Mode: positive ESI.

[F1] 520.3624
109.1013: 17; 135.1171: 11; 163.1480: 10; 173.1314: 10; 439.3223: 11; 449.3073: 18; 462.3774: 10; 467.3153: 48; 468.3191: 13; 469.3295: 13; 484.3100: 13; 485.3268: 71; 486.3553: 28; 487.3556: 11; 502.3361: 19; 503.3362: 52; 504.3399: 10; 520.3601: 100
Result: Tentative composition C30H50NO6+. RT 245 s.
Peak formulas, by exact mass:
  520.3601: C30H50NO6+ precursor
  503.3362: C30H47O6+
  485.3268: C30H45O5+
  467.3153: C30H43O4+
  449.3073: C30H41O3+
  439.3223: C29H43O3+
  109.1013: C8H13+

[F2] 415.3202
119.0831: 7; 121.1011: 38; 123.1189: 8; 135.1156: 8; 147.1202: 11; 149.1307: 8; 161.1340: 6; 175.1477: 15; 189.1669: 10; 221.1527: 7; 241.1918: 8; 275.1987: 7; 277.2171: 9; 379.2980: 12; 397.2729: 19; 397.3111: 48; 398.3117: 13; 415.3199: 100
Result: The ion is C27H43O3+. A better scan would help confirm this. RT 247 s.
Peak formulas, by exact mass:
  415.3199: C27H43O3+ precursor
  397.3111: C27H41O2+
  379.2980: C27H39O+
  277.2171: C18H29O2+
  221.1527: C14H21O2+

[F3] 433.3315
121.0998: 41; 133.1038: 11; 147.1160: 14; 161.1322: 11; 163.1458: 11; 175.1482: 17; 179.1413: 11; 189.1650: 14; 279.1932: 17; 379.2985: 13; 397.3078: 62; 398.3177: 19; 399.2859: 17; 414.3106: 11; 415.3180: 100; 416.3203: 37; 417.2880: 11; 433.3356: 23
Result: The ion is C27H45O4+. This ion alone may not settle the call. RT 247 s.

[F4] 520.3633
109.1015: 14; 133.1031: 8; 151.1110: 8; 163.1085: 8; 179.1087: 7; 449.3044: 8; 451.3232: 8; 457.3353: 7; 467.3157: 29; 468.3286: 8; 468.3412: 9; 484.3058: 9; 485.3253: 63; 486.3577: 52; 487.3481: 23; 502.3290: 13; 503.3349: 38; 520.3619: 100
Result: Tentative composition C30H50NO6+. RT 248 s.
Peak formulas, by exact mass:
  520.3619: C30H50NO6+ precursor
  503.3349: C30H47O6+
  502.3290: C30H46O6+•
  485.3253: C30H45O5+
  467.3157: C30H43O4+
  449.3044: C30H41O3+
  151.1110: C10H15O+
  109.1015: C8H13+

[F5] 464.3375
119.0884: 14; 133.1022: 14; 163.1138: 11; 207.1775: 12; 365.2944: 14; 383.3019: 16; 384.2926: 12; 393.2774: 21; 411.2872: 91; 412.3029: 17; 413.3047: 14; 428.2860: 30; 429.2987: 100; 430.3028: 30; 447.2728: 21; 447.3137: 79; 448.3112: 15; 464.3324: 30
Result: The ion is C27H46NO5+. RT 248 s.

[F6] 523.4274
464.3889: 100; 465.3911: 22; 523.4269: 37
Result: Ranked ion formulas (unconfirmed): C34H55N2O2+ (score 0.28, explains 44%). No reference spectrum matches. RT 250 s.

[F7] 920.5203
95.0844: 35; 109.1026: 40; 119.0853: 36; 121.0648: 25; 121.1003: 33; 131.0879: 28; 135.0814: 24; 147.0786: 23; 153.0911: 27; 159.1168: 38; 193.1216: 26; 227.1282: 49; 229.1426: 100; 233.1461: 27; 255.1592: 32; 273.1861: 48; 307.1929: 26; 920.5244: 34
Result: Tentative composition C45H78NO18+. A better scan would help confirm this. RT 251 s.
Peak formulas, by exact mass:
  920.5244: C45H78NO18+ precursor
  307.1929: C21H25NO+•
  273.1861: C18H25O2+
  255.1592: C14H23O4+
  229.1426: C12H21O4+
  227.1282: C12H19O4+
  193.1216: C12H17O2+
  159.1168: C12H15+
  153.0911: C9H13O2+
  135.0814: C9H11O+
  121.0648: C8H9O+
  119.0853: C9H11+

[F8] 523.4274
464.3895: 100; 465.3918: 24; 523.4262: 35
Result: Ranked ion formulas (unconfirmed): C34H55N2O2+ (score 0.42, explains 53%). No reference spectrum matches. RT 252 s.

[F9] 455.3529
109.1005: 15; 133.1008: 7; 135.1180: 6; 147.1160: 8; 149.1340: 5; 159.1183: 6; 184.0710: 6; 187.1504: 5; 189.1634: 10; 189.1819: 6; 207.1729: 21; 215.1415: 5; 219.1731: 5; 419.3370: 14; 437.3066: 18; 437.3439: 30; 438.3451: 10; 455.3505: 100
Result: The ion is C30H47O3+. RT 252 s.

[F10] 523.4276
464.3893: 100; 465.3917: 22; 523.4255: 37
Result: Ranked ion formulas (unconfirmed): C34H55N2O2+ (score 0.36, explains 53%). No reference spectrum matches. RT 253 s.

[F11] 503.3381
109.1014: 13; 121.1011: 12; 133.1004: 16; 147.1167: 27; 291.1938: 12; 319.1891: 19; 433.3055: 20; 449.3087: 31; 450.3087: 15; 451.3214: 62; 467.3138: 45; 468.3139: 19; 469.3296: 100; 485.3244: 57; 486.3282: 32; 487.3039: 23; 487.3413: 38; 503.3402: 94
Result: Small ions: 109.1014 C8H13+. No confident formula. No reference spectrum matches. RT 254 s.

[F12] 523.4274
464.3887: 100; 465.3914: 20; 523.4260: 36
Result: Ranked ion formulas (unconfirmed): C34H55N2O2+ (score 0.28, explains 54%). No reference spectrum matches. RT 254 s.

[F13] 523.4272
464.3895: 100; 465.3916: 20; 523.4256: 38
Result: Ranked ion formulas (unconfirmed): C34H55N2O2+ (score 0.26, explains 38%). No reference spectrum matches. RT 256 s.

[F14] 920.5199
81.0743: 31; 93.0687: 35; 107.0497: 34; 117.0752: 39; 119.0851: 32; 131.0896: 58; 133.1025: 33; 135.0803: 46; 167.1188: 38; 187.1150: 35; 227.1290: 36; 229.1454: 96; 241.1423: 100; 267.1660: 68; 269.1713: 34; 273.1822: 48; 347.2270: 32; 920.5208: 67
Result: Tentative composition C45H78NO18+. A better scan would help confirm this. RT 257 s.

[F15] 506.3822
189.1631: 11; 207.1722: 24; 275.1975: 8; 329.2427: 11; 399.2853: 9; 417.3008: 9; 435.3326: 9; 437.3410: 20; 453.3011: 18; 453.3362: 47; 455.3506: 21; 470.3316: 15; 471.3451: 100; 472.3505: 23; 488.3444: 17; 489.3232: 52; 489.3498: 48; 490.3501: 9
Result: Tentative composition C30H52NO5+. A better scan would help confirm this. RT 258 s.

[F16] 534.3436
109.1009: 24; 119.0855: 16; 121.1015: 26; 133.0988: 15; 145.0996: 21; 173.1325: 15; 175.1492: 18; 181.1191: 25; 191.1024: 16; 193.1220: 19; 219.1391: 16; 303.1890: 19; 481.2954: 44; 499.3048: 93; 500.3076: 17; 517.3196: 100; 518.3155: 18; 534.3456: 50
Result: Tentative composition C30H48NO7+. RT 258 s.

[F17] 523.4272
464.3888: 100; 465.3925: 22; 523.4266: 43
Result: Ranked ion formulas (unconfirmed): C34H55N2O2+ (score 0.18, explains 33%). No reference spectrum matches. RT 258 s.

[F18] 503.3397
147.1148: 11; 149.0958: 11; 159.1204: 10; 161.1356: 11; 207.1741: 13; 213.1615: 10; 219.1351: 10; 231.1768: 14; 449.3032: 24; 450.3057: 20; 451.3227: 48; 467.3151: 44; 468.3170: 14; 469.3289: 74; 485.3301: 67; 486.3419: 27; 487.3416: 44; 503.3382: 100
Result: The ion is C30H47O6+. A better scan would help confirm this. RT 259 s.

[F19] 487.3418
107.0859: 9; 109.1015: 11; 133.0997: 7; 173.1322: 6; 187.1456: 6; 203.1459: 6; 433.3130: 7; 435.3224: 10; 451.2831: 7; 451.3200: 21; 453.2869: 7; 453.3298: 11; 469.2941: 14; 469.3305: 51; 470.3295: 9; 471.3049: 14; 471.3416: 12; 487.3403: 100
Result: The ion is C30H47O5+. RT 259 s.

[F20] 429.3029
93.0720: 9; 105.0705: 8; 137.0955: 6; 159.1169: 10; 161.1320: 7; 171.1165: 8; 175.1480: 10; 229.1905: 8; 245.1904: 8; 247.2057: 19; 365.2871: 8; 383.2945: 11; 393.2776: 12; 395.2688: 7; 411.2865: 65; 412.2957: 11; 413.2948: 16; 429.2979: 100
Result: Tentative composition C27H41O4+. A better scan would help confirm this. RT 260 s.

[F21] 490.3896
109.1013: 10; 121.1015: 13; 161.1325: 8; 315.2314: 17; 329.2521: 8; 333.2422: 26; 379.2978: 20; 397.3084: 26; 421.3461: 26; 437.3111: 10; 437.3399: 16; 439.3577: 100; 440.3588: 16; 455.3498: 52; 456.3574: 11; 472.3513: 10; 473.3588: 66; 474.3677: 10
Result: Tentative composition C30H52NO4+. RT 263 s.

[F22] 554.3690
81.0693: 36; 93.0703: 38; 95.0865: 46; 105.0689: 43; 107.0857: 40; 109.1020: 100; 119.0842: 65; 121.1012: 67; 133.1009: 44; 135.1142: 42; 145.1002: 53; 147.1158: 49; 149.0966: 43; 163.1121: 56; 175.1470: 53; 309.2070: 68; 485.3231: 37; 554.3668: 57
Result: Tentative composition C30H52NO8+. RT 264 s.
Peak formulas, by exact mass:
  554.3668: C30H52NO8+ precursor
  309.2070: C18H29O4+
  163.1121: C11H15O+
  149.0966: C10H13O+
  145.1002: C11H13+
  109.1020: C8H13+
  107.0857: C8H11+
  93.0703: C7H9+
  81.0693: C6H9+

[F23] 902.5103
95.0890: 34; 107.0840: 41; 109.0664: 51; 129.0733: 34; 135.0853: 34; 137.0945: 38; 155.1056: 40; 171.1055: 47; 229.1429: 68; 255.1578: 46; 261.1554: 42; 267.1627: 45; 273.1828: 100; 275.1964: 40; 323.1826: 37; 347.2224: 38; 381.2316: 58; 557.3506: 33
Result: No confident formula. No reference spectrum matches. RT 264 s.

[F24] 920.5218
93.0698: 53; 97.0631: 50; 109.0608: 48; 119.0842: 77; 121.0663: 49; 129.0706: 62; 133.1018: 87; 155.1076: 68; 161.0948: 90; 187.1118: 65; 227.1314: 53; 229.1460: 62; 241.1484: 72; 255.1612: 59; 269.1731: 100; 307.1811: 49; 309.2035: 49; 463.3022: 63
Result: Tentative composition C45H78NO18+. A better scan would help confirm this. RT 267 s.

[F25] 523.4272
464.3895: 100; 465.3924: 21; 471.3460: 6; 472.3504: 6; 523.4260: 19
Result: Ranked ion formulas (unconfirmed): C34H55N2O2+ (score 0.24, explains 48%). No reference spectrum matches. RT 268 s.

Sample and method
Source given for the study: eudicotyledons
Instrument: Maxis II q-TOF
Preparation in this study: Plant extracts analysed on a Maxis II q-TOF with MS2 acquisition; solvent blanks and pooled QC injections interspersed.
Study: Various plant parts
Repository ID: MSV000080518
